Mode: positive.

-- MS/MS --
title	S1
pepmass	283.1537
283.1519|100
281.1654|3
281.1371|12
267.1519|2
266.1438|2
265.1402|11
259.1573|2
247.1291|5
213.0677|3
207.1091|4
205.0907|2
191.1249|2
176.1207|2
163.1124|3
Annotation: Best ion formula, uncertain: C15H23O5+. Elutes at 2.2 min.
